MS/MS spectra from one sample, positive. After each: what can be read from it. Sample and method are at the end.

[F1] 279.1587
strong (>30%): 149.023 [C8H5O3+ (C8H18O lost)]
medium (5-30%): 95.085 [C7H11+ (C9H12O4 lost)] 109.101 [C8H13+ (C8H10O4 lost)] 123.117 [C9H15+ (C7H8O4 lost)]
weak (<5%): 137.132 261.221
[M+H]+ of C16H22O4; a weak lead is Dibutyl phthalate, CCCCOC(=O)c1ccccc1C(=O)OCCCC or something close to it. Likely class: Benzene and substituted derivatives. Confidence 0.51. RT = 6.2 min.
Chance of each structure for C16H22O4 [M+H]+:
Dibutyl phthalate, CCCCOC(=O)c1ccccc1C(=O)OCCCC 0.51
Diisobutyl phthalate, CC(C)COC(=O)c1ccccc1C(=O)OCC(C)C 0.07
MEHP, CCCCC(CC)COC(=O)c1ccccc1C(=O)O 0.05
other 0.37

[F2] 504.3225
strong (>30%): 375.172 [C21H28O4P+ (C8H19N lost)] 431.235 [C25H36O4P+ (C4H11N lost)]
medium (5-30%): 319.108 [C17H20O4P+ (C12H27N lost)] 487.297 [C29H44O4P+ (NH3 lost)]
Tentative composition C29H47NO4P+. Confidence 0.59. RT = 6.2 min.
Chance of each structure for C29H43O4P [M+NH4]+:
CC(C)(C)c1cc2c(c(C(C)(C)C)c1)OP(=O)(O)Oc1c(cc(C(C)(C)C)cc1C(C)(C)C)C2 0.47
other 0.53

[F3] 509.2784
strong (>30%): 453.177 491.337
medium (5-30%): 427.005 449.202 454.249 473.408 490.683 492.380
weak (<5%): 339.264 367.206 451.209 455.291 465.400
The ion is C29H43NaO4P+. This ion alone may not settle the call. RT = 5.9 min

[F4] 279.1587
strong (>30%): 149.023 [C8H5O3+ (C8H18O lost)]
weak (<5%): 95.085 [C7H11+ (C9H12O4 lost)] 137.132 220.971
[M+H]+ of C16H22O4; a weak lead is Dibutyl phthalate, CCCCOC(=O)c1ccccc1C(=O)OCCCC or something close to it. Likely class: Benzene and substituted derivatives. Confidence 0.51. RT = 5.8 min.
Chance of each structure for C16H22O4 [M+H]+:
Dibutyl phthalate, CCCCOC(=O)c1ccccc1C(=O)OCCCC 0.51
Diisobutyl phthalate, CC(C)COC(=O)c1ccccc1C(=O)OCC(C)C 0.07
MEHP, CCCCC(CC)COC(=O)c1ccccc1C(=O)O 0.05
other 0.37

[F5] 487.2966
strong (>30%): 375.172 [C21H28O4P+ (C8H16 lost)]
medium (5-30%): 319.109 [C17H20O4P+ (C12H24 lost)] 431.234 [C25H36O4P+ (C4H8 lost)]
Tentatively CC(C)(C)c1cc2c(c(C(C)(C)C)c1)OP(=O)(O)Oc1c(cc(C(C)(C)C)cc1C(C)(C)C)C2 (C29H43O4P, [M+H]+). Likely class: Organic phosphoric acids and derivatives. Confidence 0.54. RT = 5.8 min.
Chance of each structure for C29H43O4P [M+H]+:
CC(C)(C)c1cc2c(c(C(C)(C)C)c1)OP(=O)(O)Oc1c(cc(C(C)(C)C)cc1C(C)(C)C)C2 0.54
CC(C)(C)c1ccc2c(C(C)(C)C)c1Cc1c(C(C)(C)C)ccc(c1C(C)(C)C)OP(=O)(O)O2 0.04
COP1(=O)Oc2c(cc(C(C)(C)C)cc2C(C)(C)C)-c2cc(C(C)(C)C)cc(C(C)(C)C)c2O1 0.04
CC(C)(C)c1cc2c(c(C(C)(C)C)c1)Cc1c(cc(C(C)(C)C)cc1C(C)(C)C)OP(=O)(O)O2 0.04
other 0.34

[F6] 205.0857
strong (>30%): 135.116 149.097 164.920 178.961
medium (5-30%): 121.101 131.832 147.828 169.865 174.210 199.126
Tentative composition C12H13O3+. A better scan would help confirm this. RT = 5.8 min

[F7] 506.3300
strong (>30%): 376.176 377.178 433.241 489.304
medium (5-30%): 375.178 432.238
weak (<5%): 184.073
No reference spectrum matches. Formula: undetermined. Precursor loses NH3 to 489.304. RT = 6.2 min

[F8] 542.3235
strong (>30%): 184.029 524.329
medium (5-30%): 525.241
Tentative composition C28H49NO7P+. A better scan would help confirm this. Much of the strong signal is not assigned to this ion. RT = 6.0 min

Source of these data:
Organism or sample type: Homo sapiens
Mass spectrometer: LTQ Velos ETD
Clinical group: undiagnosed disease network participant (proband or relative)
Method: LC-MS/MS lipidomics positive mode
Material: blood plasma
Project: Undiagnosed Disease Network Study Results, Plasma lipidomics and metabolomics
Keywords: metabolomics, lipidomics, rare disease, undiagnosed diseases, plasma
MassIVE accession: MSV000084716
